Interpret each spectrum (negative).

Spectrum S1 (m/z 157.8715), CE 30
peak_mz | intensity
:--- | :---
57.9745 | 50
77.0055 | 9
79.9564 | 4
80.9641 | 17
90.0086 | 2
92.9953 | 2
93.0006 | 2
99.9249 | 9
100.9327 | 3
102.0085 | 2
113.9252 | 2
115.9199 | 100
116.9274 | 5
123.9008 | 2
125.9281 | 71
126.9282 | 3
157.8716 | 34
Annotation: Reads as inorganic or metal-containing ion. Confidence 0.80. The spectrum may be mixed. Eluted at 702 s.

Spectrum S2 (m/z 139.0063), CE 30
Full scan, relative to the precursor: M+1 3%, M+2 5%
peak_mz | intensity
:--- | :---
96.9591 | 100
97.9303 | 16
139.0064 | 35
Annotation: Best ion formula, uncertain: C3H7O4S-. This scan alone may not settle the call. Eluted at 703 s.

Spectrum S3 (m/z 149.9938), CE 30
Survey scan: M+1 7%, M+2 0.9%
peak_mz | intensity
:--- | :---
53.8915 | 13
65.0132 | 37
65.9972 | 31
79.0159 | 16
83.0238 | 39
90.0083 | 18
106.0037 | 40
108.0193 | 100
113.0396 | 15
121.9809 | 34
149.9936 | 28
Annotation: Precursor loses CO2 to 106.0037. No confident formula. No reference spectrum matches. Eluted at 704 s.

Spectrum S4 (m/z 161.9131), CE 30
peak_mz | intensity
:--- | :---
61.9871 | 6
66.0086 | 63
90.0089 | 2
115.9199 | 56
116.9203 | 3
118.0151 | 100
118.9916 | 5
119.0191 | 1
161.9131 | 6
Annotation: Reads as inorganic or metal-containing ion. Confidence 0.80. The spectrum may be mixed. Eluted at 704 s.

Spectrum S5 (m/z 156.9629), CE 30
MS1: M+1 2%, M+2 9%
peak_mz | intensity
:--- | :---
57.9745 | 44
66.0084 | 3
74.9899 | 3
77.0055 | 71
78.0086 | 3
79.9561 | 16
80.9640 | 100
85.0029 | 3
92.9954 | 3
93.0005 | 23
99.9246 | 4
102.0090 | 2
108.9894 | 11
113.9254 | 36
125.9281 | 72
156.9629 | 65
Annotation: Reads as inorganic or metal-containing ion. Confidence 0.80. Eluted at 705 s.

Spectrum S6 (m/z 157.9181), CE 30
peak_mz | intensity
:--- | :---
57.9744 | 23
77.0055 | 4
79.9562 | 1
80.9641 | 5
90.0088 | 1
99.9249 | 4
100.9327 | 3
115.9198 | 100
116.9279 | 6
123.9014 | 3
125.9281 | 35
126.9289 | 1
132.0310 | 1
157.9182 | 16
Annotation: Reads as inorganic or metal-containing ion. Confidence 0.80. The spectrum may be mixed. Eluted at 705 s.

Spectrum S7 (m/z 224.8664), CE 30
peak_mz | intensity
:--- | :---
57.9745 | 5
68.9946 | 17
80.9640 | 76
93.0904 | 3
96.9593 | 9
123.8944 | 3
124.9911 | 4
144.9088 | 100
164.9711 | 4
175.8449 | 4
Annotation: Reads as inorganic or metal-containing ion. Confidence 0.80. Eluted at 705 s.

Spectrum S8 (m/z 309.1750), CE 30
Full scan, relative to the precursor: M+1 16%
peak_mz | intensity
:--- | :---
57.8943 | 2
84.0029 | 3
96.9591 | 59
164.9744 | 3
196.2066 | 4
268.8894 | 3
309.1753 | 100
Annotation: Best ion formula, uncertain: C14H29O5S-. This scan alone may not settle the call. Eluted at 706 s.

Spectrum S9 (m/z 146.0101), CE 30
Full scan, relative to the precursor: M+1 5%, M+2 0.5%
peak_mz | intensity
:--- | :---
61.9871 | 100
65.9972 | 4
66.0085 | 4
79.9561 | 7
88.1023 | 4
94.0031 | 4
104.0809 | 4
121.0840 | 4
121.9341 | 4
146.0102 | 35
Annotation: Reads as inorganic or metal-containing ion. Confidence 0.80. Eluted at 707 s.

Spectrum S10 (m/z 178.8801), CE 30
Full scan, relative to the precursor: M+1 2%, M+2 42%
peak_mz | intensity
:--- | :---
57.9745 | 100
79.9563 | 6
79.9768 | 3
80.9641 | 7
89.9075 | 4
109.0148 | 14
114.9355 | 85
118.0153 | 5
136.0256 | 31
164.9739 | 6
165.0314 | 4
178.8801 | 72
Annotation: Reads as inorganic or metal-containing ion. Confidence 0.80. Eluted at 707 s.

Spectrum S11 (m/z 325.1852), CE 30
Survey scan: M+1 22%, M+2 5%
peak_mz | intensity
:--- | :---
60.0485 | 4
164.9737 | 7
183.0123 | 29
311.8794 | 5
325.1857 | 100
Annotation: Best ion formula, uncertain: C18H29O3S-. Confidence 0.51. Eluted at 707 s.
Peak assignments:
m/z 183.0123 C8H7O3S-
m/z 325.1857 C18H29O3S- precursor
Structure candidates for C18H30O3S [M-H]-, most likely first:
Dodecylbenzenesulfonic acid, CCCCCCCCCCCCc1ccc(S(=O)(=O)O)cc1: 0.30
something else: 0.70

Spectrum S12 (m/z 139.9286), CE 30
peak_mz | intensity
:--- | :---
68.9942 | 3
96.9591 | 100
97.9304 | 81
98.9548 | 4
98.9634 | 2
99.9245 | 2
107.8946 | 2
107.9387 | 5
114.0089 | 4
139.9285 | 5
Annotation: Reads as inorganic or metal-containing ion. Confidence 0.80. Eluted at 708 s.

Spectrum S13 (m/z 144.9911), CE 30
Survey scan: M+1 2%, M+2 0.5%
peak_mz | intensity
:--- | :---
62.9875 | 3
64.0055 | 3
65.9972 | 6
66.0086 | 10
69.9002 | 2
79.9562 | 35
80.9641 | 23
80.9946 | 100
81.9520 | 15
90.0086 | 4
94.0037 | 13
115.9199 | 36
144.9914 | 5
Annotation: Reads as inorganic or metal-containing ion. Confidence 0.80. Eluted at 708 s.

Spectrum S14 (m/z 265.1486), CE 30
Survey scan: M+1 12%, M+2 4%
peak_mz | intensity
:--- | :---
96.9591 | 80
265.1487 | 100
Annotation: The ion is C12H25O4S-. This scan alone may not settle the call. Eluted at 709 s.

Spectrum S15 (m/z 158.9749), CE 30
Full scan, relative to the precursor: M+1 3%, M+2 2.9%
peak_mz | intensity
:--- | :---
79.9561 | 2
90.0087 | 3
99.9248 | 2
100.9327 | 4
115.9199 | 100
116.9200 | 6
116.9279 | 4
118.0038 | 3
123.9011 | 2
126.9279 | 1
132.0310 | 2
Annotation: Reads as inorganic or metal-containing ion. Confidence 0.80. Eluted at 709 s.

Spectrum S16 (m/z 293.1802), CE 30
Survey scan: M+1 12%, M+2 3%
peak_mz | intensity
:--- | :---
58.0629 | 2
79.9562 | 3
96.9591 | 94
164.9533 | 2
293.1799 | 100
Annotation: Best ion formula, uncertain: C14H29O4S-. Eluted at 709 s.

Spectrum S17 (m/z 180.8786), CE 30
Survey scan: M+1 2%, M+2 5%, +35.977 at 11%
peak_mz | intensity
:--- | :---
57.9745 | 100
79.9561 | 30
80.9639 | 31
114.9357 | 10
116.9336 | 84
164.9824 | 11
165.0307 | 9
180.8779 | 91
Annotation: Reads as inorganic or metal-containing ion. Confidence 0.80. Eluted at 710 s.

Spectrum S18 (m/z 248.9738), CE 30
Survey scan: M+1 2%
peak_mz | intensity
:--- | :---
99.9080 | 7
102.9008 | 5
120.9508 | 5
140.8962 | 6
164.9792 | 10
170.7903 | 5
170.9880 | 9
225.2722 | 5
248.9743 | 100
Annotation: Reads as inorganic or metal-containing ion. Confidence 0.65. Eluted at 711 s.

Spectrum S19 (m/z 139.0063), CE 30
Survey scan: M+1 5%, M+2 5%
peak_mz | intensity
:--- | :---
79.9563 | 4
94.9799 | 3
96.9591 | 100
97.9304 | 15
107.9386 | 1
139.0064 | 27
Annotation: Best ion formula, uncertain: C3H7O4S-. This scan alone may not settle the call. Eluted at 711 s.

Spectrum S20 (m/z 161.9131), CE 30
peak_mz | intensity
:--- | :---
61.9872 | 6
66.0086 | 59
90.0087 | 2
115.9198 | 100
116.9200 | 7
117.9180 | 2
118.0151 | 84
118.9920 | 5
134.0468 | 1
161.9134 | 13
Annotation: Reads as inorganic or metal-containing ion. Confidence 0.80. The spectrum may be mixed. Eluted at 711 s.

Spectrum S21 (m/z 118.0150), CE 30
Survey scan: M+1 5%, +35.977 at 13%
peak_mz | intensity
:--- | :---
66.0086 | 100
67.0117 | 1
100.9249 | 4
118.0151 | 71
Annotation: Best ion formula, uncertain: C3H4NO4-. This scan alone may not settle the call. Eluted at 712 s.

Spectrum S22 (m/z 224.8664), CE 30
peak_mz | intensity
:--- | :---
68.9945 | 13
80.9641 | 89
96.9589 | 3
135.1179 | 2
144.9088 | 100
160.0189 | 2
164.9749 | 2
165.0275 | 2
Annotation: Reads as inorganic or metal-containing ion. Confidence 0.80. Eluted at 712 s.

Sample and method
Species: Homo sapiens
MS platform: Thermo Q Exactive Orbitrap
Material: cultured cells
Time: 24 h
Method: negative mode, reversed phase
Strain: T24 bladder cancer cell line
This injection: chromatography: Reversed phase; Acquity UPLC HSS T3 (150 x 2.1mm,1.8um); treatment: Hypoxia plus glucose restriction
Dataset: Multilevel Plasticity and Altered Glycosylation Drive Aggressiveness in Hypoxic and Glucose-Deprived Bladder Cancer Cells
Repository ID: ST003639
